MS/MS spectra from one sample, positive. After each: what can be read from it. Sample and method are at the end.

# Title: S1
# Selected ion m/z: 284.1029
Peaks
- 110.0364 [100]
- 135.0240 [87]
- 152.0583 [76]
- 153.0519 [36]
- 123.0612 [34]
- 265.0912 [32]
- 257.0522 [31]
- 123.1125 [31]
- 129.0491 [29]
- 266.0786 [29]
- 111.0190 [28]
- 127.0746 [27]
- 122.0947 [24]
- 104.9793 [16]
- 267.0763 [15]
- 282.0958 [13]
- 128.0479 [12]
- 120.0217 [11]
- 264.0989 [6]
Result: Ranked ion formulas (unconfirmed): C13H15N3NaO3+ (score 0.13, explains 58%). Precursor loses C5H8O4 to 152.0583. Retention time: 166 s.

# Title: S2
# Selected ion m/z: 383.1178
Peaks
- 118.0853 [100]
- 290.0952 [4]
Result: Ranked ion formulas (unconfirmed): C20H20N2O4P+ (score 0.18, explains 66%). Fragments with one fitting formula: 118.0853 C5H12NO2+. Retention time: 120 s.

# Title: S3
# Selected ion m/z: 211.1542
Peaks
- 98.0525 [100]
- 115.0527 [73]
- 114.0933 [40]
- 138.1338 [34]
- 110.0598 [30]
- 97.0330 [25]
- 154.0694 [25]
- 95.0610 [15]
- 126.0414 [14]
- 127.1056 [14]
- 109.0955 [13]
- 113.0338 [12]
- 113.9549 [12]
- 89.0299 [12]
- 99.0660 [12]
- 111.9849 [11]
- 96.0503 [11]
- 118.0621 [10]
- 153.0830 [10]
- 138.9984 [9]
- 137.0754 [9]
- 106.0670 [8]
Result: Fragments with one fitting formula: 99.0660 C3H7N4+, 95.0610 C5H7N2+. Retention time: 2 s.

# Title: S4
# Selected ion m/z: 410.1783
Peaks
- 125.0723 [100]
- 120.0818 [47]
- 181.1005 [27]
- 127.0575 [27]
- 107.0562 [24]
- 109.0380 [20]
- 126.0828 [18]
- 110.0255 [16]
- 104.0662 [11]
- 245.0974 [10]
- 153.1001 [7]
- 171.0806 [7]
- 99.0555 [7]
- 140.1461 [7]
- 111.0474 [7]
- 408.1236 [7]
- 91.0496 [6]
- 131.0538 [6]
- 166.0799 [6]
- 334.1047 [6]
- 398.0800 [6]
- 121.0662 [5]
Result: Fragments with one fitting formula: 125.0723 C6H9N2O+, 120.0818 C8H10N+, 99.0555 C4H7N2O+. Retention time: 223 s.

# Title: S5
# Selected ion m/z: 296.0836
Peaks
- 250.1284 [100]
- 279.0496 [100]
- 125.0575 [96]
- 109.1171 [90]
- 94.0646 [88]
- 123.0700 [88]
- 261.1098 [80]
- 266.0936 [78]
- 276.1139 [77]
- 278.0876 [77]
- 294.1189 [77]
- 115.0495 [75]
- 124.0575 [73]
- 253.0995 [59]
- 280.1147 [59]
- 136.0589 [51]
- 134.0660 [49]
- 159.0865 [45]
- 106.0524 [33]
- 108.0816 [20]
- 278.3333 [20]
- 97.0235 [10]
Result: Ion formula C11H14N5O3S+; adduct and structure open. Another ion of the same compound would help confirm this. Retention time: 160 s.

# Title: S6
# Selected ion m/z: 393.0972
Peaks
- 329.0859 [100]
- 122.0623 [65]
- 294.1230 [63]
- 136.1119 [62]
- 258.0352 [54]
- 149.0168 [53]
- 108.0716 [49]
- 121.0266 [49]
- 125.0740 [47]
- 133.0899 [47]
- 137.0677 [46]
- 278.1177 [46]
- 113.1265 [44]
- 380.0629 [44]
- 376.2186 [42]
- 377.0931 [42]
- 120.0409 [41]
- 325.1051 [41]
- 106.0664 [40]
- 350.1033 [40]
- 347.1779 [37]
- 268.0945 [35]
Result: Fragments with one fitting formula: 136.1119 C9H14N+, 106.0664 C7H8N+. Retention time: 176 s.

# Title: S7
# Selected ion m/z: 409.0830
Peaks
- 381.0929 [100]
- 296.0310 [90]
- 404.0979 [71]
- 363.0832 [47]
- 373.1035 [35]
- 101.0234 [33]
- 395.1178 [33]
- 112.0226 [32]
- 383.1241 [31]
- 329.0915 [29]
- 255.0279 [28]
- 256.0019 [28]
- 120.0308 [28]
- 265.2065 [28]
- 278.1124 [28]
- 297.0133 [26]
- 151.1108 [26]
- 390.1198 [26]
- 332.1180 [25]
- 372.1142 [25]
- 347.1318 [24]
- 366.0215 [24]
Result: Precursor loses HCl to 373.1035. Fragments with one fitting formula: 101.0234 C4H5O3+. Retention time: 177 s.

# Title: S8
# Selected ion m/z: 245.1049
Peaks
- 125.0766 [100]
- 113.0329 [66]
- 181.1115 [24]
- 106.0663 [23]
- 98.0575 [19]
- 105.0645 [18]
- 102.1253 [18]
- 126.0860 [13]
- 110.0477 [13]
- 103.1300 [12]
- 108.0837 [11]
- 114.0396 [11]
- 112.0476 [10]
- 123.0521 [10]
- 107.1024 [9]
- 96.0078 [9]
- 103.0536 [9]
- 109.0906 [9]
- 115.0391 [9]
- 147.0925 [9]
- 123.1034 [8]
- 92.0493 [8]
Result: Fragments with one fitting formula: 106.0663 C7H8N+, 96.0078 C4H2NO2+, 92.0493 C6H6N+. Retention time: 129 s.

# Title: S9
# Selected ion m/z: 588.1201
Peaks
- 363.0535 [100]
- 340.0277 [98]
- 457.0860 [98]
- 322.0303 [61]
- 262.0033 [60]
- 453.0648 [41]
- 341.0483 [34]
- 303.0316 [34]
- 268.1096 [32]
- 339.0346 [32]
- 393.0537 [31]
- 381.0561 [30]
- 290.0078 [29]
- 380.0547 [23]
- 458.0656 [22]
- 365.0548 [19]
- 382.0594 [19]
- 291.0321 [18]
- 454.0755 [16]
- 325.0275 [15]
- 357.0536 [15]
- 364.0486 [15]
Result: Ranked ion formulas (unconfirmed): C27H26NO12S+ (score 0.18, explains 100%). Retention time: 163 s.

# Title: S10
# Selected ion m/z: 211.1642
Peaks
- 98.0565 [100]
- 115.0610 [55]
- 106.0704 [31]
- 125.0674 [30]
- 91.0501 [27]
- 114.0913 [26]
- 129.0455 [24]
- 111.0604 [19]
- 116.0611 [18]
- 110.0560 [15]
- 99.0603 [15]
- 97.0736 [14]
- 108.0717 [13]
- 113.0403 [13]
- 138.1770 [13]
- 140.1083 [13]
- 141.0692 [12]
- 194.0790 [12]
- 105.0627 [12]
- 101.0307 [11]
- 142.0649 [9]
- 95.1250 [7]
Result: No annotation. Retention time: 183 s.

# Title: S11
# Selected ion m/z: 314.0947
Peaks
- 136.0644 [100]
- 97.0268 [53] "C3H3N3O+•"
- 314.0942 [19] "C11H16N5O4S+ precursor"
- 119.0366 [13]
- 296.0835 [11] "C11H14N5O3S+ (loss of H2O)"
- 137.0603 [9] "C8H9O2+"
Result: Likely formula C11H15N5O4S ([M+H]+, ion C11H16N5O4S+). Likely class: 5'-deoxyribonucleosides. Retention time: 156 s.
Candidates for C11H15N5O4S [M+H]+, with the chance of each: 30% 5'-Deoxy-5'-(methylsulfinyl)adenosine, C[S+]([O-])CC1OC(n2cnc3c(N)ncnc32)C(O)C1O; 70% not listed

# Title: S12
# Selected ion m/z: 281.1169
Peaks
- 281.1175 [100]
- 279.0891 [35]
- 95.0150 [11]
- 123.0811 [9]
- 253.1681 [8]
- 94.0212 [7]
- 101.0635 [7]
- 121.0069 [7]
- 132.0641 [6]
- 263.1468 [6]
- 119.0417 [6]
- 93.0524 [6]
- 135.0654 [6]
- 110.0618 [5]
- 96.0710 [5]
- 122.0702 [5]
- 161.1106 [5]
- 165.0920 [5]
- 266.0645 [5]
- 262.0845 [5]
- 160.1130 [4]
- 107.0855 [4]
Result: Fragments with one fitting formula: 160.1130 C11H14N+, 123.0811 C8H11O+, 107.0855 C8H11+. Retention time: 229 s.

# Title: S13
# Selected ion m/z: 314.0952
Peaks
- 136.0646 [100]
- 97.0267 [65] "C3H3N3O+•"
- 314.0948 [20] "C11H16N5O4S+ precursor"
- 119.0358 [15] "C5H3N4+"
- 296.0823 [15] "C11H14N5O3S+ (loss of H2O)"
- 137.0611 [9] "C8H9O2+"
- 98.0299 [4]
Result: Likely formula C11H15N5O4S ([M+H]+, ion C11H16N5O4S+). Likely class: 5'-deoxyribonucleosides. Retention time: 121 s.
Candidates for C11H15N5O4S [M+H]+, with the chance of each: 30% 5'-Deoxy-5'-(methylsulfinyl)adenosine, C[S+]([O-])CC1OC(n2cnc3c(N)ncnc32)C(O)C1O; 70% not listed

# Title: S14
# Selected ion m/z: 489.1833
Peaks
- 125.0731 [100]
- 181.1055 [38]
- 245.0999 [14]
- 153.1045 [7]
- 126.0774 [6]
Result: Best ion formula, uncertain: C20H33N4O6S2+. Retention time: 221 s.

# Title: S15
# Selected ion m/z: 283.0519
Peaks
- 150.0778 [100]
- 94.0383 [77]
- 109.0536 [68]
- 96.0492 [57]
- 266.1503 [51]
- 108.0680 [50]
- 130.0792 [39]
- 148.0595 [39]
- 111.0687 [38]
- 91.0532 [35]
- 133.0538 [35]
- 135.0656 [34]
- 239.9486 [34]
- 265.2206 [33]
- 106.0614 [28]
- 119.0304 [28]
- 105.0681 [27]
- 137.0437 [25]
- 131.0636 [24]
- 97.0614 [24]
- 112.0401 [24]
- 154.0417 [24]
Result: Ranked ion formulas (unconfirmed): C10H11N4O4S+ (score 0.20, explains 66%). Fragments with one fitting formula: 112.0401 C5H6NO2+. Retention time: 218 s.

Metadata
Instrument: micrOTOF-Q II
Preparation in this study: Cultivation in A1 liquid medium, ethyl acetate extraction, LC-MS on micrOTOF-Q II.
Run details: extract: ethyl acetate; run type: medium control; medium: A1 liquid medium; material: culture extract
Project: Dataset Creation from GNPS Molcular Networking - LOTE03
Repository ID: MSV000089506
